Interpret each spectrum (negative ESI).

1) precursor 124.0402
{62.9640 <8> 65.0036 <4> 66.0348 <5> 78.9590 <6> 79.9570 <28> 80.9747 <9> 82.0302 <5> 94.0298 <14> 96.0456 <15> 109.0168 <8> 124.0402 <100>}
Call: Neutral losses: CO to 96.0456, CH2O to 94.0298, C2H2O to 82.0302. Fragment formulas: 96.0456 C5H6NO-, 94.0298 C5H4NO-. Ion formula C6H6NO2-; adduct and structure open. Eluted at 10.2 min. Energy setting: 40.

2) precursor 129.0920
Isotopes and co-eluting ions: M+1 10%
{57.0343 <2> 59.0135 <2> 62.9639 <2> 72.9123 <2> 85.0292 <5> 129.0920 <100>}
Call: Fragment formulas: 85.0292 C4H5O2-, 59.0135 C2H3O2-, 57.0343 C3H5O-. Likely formula C7H14O2 ([M-H]-, ion C7H13O2-). Eluted at 10.3 min. Energy setting: 40.

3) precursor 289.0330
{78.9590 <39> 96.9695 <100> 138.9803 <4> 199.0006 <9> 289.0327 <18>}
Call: Fragment formulas: 199.0006 C4H8O7P-, 138.9803 C2H4O5P-, 96.9695 H2O4P-, 78.9590 O3P-. [M-H]- of C7H15O10P; best candidate, uncertain: Sedoheptulose 7-phosphate, O=C(CO)C(O)C(O)C(O)C(O)COP(=O)(O)O. Likely class: Organooxygen compounds. Eluted at 10.3 min. Energy setting: 40.
Structure candidates for C7H15O10P [M-H]-, most likely first: 56% Sedoheptulose 7-phosphate, O=C(CO)C(O)C(O)C(O)C(O)COP(=O)(O)O | 5% O=P(O)(O)OCC1OC(O)(CO)C(O)C(O)C1O | 39% something else

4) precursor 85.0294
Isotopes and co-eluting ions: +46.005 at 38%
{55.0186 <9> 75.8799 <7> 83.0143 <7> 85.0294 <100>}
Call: Neutral losses: CH2O to 55.0186. Likely formula C4H6O2 ([M-H]-, ion C4H5O2-). Eluted at 10.3 min. Energy setting: 40.

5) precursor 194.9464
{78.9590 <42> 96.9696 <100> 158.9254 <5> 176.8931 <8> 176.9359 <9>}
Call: Likely inorganic or metal-containing ion. Eluted at 10.3 min. Energy setting: 40.

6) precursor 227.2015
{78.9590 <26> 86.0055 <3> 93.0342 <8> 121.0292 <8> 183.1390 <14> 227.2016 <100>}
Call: Likely formula C14H28O2 ([M-H]-, ion C14H27O2-). Eluted at 10.2 min. Energy setting: 40.

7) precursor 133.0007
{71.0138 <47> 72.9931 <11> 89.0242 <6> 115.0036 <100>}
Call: No confident formula. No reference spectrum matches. The spectrum may be mixed. Eluted at 10.3 min. Energy setting: 40.

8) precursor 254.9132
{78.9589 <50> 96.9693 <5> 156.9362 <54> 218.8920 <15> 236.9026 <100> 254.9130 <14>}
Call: Likely inorganic or metal-containing ion. Eluted at 10.3 min. Energy setting: 40.

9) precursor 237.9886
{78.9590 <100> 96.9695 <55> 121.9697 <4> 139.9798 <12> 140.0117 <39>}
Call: Likely inorganic or metal-containing ion. Eluted at 10.2 min. Energy setting: 40.

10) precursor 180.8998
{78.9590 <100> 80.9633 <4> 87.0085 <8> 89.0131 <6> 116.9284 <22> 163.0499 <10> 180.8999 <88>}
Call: Likely inorganic or metal-containing ion. Eluted at 10.2 min. Energy setting: 40.

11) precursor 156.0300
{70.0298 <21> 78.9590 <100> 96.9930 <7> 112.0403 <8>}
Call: Neutral losses: C3H2O3 to 70.0298. Peaks explained: 112.0403 C5H6NO2-, 70.0298 C3H4NO-. Likely formula C6H7NO4 ([M-H]-, ion C6H6NO4-). Some main peaks are unassigned, so the spectrum may be mixed. Eluted at 10.2 min. Energy setting: 40.

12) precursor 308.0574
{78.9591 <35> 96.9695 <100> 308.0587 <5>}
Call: Likely inorganic or metal-containing ion. A better scan would help confirm this. Eluted at 10.3 min. Energy setting: 40.

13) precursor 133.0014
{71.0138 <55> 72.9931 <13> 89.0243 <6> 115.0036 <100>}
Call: No confident formula. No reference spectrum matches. The spectrum may be mixed. Eluted at 10.3 min. Energy setting: 40.

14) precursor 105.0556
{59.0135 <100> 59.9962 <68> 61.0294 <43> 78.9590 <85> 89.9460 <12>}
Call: Neutral losses: C2H6O to 59.0135. Fragments: 61.0294 C2H5O2-, 59.0135 C2H3O2-. Tentatively Diethylene glycol, OCCOCCO or a related isomer (C4H10O3, [M-H]-). Eluted at 10.2 min. Energy setting: 40.

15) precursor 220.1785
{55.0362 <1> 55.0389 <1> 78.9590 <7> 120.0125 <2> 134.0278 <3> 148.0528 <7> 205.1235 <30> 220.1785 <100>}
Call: Best ion formula, uncertain: C15H23O-. The selected precursor is its M+1 isotope peak. The spectrum may be mixed. Eluted at 10.2 min. Energy setting: 40.

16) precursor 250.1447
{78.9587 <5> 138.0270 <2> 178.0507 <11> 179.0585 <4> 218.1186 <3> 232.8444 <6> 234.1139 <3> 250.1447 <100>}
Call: Neutral losses: CH4O to 218.1186. Main product ions: 234.1139 C13H16NO3-, 218.1186 C13H16NO2-, 178.0507 C9H8NO3-. Likely formula C14H21NO3 ([M-H]-, ion C14H20NO3-). Eluted at 10.2 min. Energy setting: 40.

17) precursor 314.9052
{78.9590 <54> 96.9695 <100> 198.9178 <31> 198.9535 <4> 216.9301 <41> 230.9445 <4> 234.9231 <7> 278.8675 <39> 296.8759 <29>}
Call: Likely inorganic or metal-containing ion. Eluted at 10.2 min. Energy setting: 40.

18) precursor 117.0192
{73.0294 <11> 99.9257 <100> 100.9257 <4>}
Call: Ion formula C4H5O4-; adduct and structure open. The spectrum may be mixed. Eluted at 10.3 min. Energy setting: 40.

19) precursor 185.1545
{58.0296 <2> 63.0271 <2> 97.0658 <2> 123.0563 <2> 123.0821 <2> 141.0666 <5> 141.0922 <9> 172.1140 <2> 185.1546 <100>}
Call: Likely formula C11H22O2 ([M-H]-, ion C11H21O2-). A better scan would help confirm this. Eluted at 10.2 min. Energy setting: 40.

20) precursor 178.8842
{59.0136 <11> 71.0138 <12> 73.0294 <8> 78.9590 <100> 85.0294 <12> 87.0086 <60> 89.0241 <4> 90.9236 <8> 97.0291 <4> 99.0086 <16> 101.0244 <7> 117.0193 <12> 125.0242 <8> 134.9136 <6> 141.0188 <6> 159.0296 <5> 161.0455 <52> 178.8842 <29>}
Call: No confident formula. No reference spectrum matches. The spectrum may be mixed. Eluted at 10.3 min. Energy setting: 40.

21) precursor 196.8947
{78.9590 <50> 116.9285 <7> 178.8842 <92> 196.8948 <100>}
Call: Likely inorganic or metal-containing ion. Eluted at 10.3 min. Energy setting: 40.

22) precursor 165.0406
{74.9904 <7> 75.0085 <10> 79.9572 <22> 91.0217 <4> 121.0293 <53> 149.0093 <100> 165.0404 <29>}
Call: Best ion formula, uncertain: C5H9O6-. Another ion of the same compound would help confirm this. The spectrum may be mixed. Eluted at 10.2 min. Energy setting: 40.

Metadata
Instrument: Thermo Q Exactive HF-X Orbitrap
Preparation in this study: Tissue (10 mg) extracted in 80% methanol with heavy-labelled internal standards; HILIC ZIC-pHILIC pH 9; Q Exactive HF-X, positive/negative polarity switching, full MS; pooled QC injected regularly.
Method: data-dependent MS/MS, negative mode
Run type: pooled QC
Run details: chromatography: HILIC; SeQuant ZIC- pHILIC (150 x 2.1mm,5um); material: Brain
Title: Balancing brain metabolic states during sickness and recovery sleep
